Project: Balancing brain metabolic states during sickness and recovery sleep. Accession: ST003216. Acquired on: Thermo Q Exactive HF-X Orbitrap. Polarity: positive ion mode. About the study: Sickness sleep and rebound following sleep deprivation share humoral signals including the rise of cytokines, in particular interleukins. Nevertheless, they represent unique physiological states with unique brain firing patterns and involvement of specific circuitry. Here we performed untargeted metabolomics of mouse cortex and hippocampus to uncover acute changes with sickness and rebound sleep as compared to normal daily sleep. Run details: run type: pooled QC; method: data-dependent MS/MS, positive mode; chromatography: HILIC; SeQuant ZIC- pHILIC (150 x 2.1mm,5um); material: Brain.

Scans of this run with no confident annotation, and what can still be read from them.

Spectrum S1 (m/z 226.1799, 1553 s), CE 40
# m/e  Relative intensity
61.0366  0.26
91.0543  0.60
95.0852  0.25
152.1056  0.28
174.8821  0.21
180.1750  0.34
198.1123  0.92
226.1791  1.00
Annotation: Losses from the precursor: CH2O2 to 180.1750. Ion formula probably C13H24NO2+.

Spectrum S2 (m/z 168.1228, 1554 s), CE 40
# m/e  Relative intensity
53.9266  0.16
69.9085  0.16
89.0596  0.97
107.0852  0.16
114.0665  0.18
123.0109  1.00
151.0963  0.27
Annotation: Losses from the precursor: NH3 to 151.0963. Ion formula probably C6H18NO4+.

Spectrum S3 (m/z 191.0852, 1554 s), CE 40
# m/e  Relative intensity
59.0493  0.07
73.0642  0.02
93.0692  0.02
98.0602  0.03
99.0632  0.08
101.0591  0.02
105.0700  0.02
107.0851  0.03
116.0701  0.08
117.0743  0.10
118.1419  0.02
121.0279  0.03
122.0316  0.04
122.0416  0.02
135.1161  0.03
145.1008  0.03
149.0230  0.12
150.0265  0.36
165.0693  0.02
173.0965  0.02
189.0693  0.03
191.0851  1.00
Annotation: Fragments with one fitting formula: 116.0701 C5H10NO2+, 98.0602 C5H8NO+, 73.0642 C4H9O+, 59.0493 C3H7O+. The spectrum may be mixed.

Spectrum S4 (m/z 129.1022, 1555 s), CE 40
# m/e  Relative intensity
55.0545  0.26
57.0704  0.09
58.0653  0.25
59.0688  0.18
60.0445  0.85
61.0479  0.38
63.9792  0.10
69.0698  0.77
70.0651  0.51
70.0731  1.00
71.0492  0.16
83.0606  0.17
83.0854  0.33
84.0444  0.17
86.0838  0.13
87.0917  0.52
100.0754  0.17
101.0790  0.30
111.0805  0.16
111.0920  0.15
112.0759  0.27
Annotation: Losses from the precursor: C2H2O to 87.0917. Fragments with one fitting formula: 87.0917 C4H11N2+, 83.0854 C6H11+, 70.0651 C4H8N+, 69.0698 C5H9+, 60.0445 C2H6NO+. Commonly read as 70.0651 (proline immonium), though other structures fit. The spectrum may be mixed.

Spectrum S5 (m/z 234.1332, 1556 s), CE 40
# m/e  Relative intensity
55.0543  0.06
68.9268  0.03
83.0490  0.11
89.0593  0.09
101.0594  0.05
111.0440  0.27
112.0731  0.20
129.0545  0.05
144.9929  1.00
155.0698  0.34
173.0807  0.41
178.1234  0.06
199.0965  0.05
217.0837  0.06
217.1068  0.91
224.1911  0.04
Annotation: Losses from the precursor: NH3 to 217.1068. The ion is C10H20NO5+. The spectrum may be mixed.

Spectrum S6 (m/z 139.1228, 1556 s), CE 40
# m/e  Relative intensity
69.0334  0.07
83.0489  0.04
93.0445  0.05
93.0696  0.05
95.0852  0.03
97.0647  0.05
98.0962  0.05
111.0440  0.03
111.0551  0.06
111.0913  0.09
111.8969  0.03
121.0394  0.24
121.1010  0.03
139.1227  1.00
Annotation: Losses from the precursor: C2H4 to 111.0913. The ion is C8H15N2+. The spectrum may be mixed.

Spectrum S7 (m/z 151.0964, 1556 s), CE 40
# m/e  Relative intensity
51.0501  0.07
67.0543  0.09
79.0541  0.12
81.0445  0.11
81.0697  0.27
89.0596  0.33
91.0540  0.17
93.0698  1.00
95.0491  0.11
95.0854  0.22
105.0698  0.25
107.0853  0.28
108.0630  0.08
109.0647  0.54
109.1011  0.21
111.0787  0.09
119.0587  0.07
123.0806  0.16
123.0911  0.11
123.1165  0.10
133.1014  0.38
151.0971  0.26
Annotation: Likely formula C6H14O4 ([M+H]+, ion C6H15O4+). Much of the strong signal is not assigned to this ion. The spectrum may be mixed.

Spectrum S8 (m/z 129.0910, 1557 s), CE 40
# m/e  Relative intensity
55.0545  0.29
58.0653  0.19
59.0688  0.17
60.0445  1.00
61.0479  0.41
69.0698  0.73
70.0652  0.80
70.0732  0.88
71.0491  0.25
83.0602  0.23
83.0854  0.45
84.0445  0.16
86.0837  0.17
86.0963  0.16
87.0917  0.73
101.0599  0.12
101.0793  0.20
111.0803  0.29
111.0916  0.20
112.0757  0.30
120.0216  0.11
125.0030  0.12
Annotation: Losses from the precursor: CH2O2 to 83.0854, C2H4O2 to 69.0698. Fragments with one fitting formula: 87.0917 C4H11N2+, 83.0854 C6H11+, 70.0652 C4H8N+, 69.0698 C5H9+, 60.0445 C2H6NO+. Commonly read as 70.0652 (proline immonium), though other structures fit. The spectrum may be mixed.

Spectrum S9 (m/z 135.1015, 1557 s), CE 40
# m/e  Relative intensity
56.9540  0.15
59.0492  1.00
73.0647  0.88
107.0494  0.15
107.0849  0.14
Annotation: Likely formula C6H14O3 ([M+H]+, ion C6H15O3+). Class: Organooxygen compounds.
Candidates for C6H14O3 [M+H]+, with the chance of each: Diglyme, COCCOCCOC 37% | 1,2,6-Hexanetriol, OCCCCC(O)CO 27% | 1-(1-methoxypropoxy)ethanol, CCC(OC)OC(C)O 5% | other 31%

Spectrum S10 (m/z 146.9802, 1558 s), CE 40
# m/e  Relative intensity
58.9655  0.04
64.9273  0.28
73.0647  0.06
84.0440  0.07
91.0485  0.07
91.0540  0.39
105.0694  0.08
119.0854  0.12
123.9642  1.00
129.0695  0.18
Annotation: Reads as inorganic or metal-containing ion. The spectrum may be mixed.

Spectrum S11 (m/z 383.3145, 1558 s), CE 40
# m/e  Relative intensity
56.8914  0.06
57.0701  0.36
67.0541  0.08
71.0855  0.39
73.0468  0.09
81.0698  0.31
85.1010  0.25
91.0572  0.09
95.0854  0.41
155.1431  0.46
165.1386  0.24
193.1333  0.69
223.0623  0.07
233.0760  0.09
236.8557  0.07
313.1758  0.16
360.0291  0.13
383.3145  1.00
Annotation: Ion formula probably C23H43O4+. May be an in-source fragment.
